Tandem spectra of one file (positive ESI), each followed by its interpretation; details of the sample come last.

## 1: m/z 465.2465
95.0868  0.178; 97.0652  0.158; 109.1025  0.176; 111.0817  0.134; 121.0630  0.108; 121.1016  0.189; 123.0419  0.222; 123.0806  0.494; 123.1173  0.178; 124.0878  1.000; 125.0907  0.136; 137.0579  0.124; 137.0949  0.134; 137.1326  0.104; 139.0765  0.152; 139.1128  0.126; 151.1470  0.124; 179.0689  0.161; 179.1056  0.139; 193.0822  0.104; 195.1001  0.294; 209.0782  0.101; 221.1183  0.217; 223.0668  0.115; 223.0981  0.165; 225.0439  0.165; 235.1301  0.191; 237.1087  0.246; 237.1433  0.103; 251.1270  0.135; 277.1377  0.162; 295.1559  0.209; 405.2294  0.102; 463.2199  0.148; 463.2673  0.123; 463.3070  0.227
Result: Precursor loses C2H4O2 to 405.2294. Low-mass fragments fit 109.1025 C8H13+, 95.0868 C7H11+. Observed at 11.4 min.

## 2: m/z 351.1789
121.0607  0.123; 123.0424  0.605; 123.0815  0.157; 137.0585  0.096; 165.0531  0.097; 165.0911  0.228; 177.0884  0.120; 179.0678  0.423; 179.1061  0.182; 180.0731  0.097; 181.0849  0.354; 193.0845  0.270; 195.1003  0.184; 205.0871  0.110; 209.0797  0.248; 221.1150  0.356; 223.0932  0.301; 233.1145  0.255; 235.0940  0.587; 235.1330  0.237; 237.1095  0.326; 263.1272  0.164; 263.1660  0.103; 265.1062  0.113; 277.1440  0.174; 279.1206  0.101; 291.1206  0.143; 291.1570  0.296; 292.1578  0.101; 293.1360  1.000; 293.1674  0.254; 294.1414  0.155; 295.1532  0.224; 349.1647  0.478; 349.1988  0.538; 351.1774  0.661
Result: Likely formula C17H28O6 ([M+Na]+, ion C17H28NaO6+). Confidence 0.81. Observed at 12.4 min.
Peaks:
- 165.0531: C7H10NaO3+
- 221.1150: C11H18NaO3+
- 233.1145: C12H18NaO3+
- 235.0940: C11H16NaO4+
- 263.1660: C16H23O3+
- 265.1062: C12H18NaO5+
- 279.1206: C13H20NaO5+
- 291.1206: C14H20NaO5+
- 291.1570: C15H24NaO4+
- 293.1360: C14H22NaO5+
- 351.1774: C17H28NaO6+ precursor

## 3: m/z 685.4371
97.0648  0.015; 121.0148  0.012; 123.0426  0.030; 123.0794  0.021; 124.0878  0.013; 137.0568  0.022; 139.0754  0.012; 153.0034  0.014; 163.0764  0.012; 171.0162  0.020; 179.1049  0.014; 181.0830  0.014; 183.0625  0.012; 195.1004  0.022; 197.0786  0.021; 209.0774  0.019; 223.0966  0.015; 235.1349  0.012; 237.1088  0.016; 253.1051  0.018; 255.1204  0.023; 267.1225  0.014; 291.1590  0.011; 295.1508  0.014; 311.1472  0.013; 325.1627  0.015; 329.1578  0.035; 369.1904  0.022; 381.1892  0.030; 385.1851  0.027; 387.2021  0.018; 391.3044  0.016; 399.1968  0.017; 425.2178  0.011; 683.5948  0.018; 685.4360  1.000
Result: The ion is C42H63NaO4P+. Another ion of the same compound would help confirm this. Observed at 11.5 min.

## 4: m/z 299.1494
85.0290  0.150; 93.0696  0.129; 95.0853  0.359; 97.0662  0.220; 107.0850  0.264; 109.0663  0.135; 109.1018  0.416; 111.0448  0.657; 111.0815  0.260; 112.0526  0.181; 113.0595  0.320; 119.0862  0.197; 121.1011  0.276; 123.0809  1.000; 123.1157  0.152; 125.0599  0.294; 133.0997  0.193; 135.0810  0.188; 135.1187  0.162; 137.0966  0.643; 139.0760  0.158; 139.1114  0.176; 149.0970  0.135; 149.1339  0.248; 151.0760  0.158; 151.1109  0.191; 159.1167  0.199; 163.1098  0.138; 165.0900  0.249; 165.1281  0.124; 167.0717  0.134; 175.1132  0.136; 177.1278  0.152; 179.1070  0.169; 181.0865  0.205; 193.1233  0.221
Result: Ion formula probably C15H23O6+. Confidence 0.75. Observed at 10.7 min.
Peaks:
- 85.0290: C4H5O2+
- 93.0696: C7H9+
- 95.0853: C7H11+
- 97.0662: C6H9O+
- 107.0850: C8H11+
- 109.0663: C7H9O+
- 109.1018: C8H13+
- 111.0448: C6H7O2+
- 111.0815: C7H11O+
- 113.0595: C6H9O2+
- 119.0862: C9H11+
- 125.0599: C7H9O2+
- 135.0810: C9H11O+
- 135.1187: C10H15+
- 139.0760: C8H11O2+
- 139.1114: C9H15O+
- 149.0970: C10H13O+
- 149.1339: C11H17+
- 151.0760: C9H11O2+
- 159.1167: C12H15+
- 165.1281: C11H17O+
- 167.0717: C9H11O3+
- 175.1132: C12H15O+
- 177.1278: C12H17O+
- 193.1233: C12H17O2+

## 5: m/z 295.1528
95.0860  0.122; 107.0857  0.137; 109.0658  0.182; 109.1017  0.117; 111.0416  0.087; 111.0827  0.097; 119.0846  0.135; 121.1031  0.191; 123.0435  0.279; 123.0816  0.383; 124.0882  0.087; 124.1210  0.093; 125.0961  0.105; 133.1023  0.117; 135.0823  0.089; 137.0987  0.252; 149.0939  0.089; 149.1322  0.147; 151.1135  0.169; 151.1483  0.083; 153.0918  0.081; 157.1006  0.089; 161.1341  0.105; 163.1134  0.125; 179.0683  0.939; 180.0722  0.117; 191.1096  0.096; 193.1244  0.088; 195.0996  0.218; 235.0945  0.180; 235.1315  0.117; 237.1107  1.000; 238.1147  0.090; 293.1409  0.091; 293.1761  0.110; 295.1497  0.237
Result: Ion formula probably C16H23O5+. This spectrum alone may not be enough to confirm it. Observed at 11.8 min.

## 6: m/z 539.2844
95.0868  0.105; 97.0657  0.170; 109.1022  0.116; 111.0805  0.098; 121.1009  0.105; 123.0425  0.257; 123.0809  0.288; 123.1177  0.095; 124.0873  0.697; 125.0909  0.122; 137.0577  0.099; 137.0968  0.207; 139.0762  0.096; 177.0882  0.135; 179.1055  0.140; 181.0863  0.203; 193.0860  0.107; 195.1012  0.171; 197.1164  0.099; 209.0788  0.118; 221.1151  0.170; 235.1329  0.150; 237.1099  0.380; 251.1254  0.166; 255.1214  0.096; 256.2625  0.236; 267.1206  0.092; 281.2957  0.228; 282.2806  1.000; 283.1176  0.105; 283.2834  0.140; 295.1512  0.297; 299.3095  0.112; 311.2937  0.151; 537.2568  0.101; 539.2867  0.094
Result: Low-mass fragments fit 123.1177 C9H15+, 109.1022 C8H13+, 95.0868 C7H11+. Observed at 11.4 min.

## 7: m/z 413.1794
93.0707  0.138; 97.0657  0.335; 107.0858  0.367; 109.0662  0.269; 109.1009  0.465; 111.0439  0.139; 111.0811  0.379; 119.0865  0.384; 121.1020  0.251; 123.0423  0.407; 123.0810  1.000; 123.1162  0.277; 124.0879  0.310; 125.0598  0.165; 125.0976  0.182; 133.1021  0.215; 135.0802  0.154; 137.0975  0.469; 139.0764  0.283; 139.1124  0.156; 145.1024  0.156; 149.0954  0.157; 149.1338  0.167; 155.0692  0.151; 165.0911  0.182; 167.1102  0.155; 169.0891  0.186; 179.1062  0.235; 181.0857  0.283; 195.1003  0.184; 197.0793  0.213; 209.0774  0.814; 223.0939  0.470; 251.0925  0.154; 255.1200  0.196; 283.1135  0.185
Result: Low-mass fragments fit 149.1338 C11H17+, 145.1024 C11H13+, 133.1021 C10H13+, 119.0865 C9H11+, 93.0707 C7H9+. Observed at 10.6 min.

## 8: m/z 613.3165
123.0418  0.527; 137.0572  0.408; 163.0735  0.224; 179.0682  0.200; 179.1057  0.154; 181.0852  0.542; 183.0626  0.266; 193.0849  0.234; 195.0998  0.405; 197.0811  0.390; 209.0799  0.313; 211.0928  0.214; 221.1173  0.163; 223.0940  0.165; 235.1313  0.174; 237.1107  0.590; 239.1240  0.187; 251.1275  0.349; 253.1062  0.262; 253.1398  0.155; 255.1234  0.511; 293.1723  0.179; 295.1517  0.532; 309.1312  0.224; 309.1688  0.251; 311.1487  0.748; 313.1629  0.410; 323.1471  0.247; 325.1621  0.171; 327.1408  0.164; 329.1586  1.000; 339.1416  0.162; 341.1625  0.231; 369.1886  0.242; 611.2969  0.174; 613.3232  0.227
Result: Ranked ion formulas (unconfirmed): C36H46NaO7+ 0.08. Observed at 12.4 min.

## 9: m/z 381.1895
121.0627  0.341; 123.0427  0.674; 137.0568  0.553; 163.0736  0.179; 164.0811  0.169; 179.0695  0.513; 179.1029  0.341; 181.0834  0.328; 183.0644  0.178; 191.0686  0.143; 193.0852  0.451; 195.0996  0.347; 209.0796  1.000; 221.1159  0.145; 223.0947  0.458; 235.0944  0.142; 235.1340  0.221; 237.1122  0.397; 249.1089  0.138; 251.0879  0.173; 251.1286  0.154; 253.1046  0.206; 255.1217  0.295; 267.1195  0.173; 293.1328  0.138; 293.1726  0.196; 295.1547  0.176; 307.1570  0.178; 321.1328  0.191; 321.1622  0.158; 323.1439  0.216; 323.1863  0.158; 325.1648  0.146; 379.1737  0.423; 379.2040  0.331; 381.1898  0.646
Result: Ion formula probably C18H30NaO7+. Confidence 0.69. Observed at 12.7 min.
Peaks:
- 163.0736: C8H12NaO2+
- 191.0686: C9H12NaO3+
- 221.1159: C11H18NaO3+
- 223.0947: C10H16NaO4+
- 235.0944: C11H16NaO4+
- 253.1046: C11H18NaO5+
- 267.1195: C12H20NaO5+
- 293.1726: C15H26NaO4+
- 307.1570: C17H23O5+
- 321.1328: C15H22NaO6+
- 381.1898: C18H30NaO7+ precursor

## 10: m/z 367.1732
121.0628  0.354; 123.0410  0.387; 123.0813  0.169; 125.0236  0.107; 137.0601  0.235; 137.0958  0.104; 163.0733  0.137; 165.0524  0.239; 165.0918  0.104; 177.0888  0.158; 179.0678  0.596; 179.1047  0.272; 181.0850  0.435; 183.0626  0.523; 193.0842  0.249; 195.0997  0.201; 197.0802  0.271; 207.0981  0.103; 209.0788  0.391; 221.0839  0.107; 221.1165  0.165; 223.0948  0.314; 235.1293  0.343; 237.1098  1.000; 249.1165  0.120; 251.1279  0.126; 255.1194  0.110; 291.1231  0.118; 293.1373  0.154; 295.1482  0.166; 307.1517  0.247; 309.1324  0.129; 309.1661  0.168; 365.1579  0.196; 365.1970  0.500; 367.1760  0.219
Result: Ion formula probably C17H28NaO7+. This spectrum alone may not be enough to confirm it. Confidence 0.69. Observed at 12.4 min.
Peaks:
- 125.0236: C6H5O3+
- 163.0733: C8H12NaO2+
- 165.0524: C7H10NaO3+
- 165.0918: C10H13O2+
- 221.1165: C11H18NaO3+
- 223.0948: C10H16NaO4+
- 293.1373: C14H22NaO5+
- 307.1517: C15H24NaO5+
- 309.1324: C14H22NaO6+
- 367.1760: C17H28NaO7+ precursor

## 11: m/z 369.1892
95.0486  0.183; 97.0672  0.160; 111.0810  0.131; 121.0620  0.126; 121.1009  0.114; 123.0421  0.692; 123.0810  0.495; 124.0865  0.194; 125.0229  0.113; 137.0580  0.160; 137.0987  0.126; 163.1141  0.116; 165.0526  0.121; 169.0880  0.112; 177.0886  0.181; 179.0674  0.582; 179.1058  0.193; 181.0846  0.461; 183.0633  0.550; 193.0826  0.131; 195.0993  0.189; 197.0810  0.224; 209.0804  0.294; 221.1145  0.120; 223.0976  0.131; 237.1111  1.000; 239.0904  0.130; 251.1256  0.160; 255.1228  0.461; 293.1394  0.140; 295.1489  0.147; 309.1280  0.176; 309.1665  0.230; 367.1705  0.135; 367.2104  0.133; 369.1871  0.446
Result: Ion formula probably C19H29O7+. This spectrum alone may not be enough to confirm it. Observed at 12.0 min.

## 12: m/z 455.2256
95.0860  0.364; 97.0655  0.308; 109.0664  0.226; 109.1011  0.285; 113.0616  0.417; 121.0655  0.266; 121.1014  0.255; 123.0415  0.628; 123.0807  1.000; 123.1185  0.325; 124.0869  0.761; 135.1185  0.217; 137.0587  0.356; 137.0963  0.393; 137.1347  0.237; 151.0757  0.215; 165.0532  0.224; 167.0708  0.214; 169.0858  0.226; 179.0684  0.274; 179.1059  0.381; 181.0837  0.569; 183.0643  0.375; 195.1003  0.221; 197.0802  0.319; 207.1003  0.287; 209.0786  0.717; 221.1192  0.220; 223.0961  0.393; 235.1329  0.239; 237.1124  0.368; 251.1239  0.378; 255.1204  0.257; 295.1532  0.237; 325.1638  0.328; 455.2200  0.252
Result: Low-mass fragments fit 137.1347 C10H17+, 135.1185 C10H15+, 123.1185 C9H15+, 113.0616 C6H9O2+, 109.0664 C7H9O+, 95.0860 C7H11+. Observed at 10.7 min.

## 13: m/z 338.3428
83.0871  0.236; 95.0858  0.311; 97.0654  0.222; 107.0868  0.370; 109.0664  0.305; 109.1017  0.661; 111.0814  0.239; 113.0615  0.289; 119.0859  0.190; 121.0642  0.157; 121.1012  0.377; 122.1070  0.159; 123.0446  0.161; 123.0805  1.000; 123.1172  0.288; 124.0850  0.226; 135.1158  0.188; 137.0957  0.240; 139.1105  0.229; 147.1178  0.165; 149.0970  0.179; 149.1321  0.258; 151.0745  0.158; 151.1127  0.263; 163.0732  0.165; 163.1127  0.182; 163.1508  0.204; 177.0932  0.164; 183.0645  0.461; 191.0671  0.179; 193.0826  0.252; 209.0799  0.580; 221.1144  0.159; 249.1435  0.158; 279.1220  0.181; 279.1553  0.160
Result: Low-mass fragments fit 113.0615 C6H9O2+, 109.1017 C8H13+, 109.0664 C7H9O+, 107.0868 C8H11+, 83.0871 C6H11+. Observed at 10.6 min.

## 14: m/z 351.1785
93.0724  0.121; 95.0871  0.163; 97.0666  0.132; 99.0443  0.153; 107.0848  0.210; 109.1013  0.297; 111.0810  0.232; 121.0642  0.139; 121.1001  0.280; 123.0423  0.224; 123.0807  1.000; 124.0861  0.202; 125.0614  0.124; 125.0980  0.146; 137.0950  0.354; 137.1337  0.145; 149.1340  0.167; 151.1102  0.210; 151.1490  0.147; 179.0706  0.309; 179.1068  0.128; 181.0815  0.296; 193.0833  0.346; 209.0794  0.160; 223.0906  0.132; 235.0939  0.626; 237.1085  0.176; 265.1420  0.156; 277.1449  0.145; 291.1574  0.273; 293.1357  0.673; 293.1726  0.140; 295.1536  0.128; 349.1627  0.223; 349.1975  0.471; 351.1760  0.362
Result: Ion formula probably C17H28NaO6+. This scan alone may not settle the call. Confidence 0.71. Observed at 10.8 min.
Peaks:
- 95.0871: C7H11+
- 97.0666: C6H9O+
- 99.0443: C5H7O2+
- 109.1013: C8H13+
- 111.0810: C7H11O+
- 125.0614: C7H9O2+
- 125.0980: C8H13O+
- 137.1337: C10H17+
- 149.1340: C11H17+
- 151.1102: C8H16NaO+
- 151.1490: C11H19+
- 235.0939: C11H16NaO4+
- 265.1420: C13H22NaO4+
- 291.1574: C15H24NaO4+
- 293.1357: C14H22NaO5+
- 293.1726: C15H26NaO4+
- 351.1760: C17H28NaO6+ precursor

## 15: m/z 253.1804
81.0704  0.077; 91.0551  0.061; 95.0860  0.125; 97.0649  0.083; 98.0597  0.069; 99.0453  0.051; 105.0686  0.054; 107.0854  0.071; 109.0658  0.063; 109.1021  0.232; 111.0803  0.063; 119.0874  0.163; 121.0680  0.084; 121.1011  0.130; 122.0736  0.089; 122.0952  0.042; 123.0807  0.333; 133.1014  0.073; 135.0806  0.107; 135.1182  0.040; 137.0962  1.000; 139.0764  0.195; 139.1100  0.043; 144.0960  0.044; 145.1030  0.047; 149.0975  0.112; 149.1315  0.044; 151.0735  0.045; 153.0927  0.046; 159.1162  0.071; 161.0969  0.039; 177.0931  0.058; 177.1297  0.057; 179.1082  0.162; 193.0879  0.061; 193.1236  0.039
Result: Likely formula C15H24O3 ([M+H]+, ion C15H25O3+). Confidence 0.90. Observed at 11.2 min.
Peaks:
- 81.0704: C6H9+
- 91.0551: C7H7+
- 95.0860: C7H11+
- 97.0649: C6H9O+
- 99.0453: C5H7O2+
- 107.0854: C8H11+
- 109.0658: C7H9O+
- 109.1021: C8H13+
- 111.0803: C7H11O+
- 119.0874: C9H11+
- 133.1014: C10H13+
- 135.0806: C9H11O+
- 135.1182: C10H15+
- 139.0764: C8H11O2+
- 149.0975: C10H13O+
- 153.0927: C9H13O2+
- 177.1297: C12H17O+

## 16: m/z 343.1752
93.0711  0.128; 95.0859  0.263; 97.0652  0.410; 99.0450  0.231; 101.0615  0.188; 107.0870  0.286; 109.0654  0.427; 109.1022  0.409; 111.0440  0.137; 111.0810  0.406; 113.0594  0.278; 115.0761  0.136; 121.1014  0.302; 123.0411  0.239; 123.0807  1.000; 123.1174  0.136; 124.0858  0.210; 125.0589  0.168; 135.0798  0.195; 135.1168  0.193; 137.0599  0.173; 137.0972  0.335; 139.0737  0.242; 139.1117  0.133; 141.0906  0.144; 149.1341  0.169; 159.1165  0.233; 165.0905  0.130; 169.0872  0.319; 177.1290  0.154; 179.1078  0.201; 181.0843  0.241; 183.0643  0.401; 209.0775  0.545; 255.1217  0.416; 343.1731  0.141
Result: Low-mass fragments fit 149.1341 C11H17+, 123.1174 C9H15+, 109.1022 C8H13+, 107.0870 C8H11+, 101.0615 C5H9O2+, 95.0859 C7H11+, 93.0711 C7H9+. Observed at 11.1 min.

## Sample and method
Organism or sample type: Vigna unguiculata
MS platform: maXis
Study design: Untargeted mass spectrometry of methanol extracts from legume (cowpea) food samples, part of a legume consumption study that also involved human urine. Samples are cowpea varieties and a few complex food samples, with blanks.
Sample: extract: methanol; strain: ADUA; method: 2-fold diluted
Study: legume consumption untargeted MS data
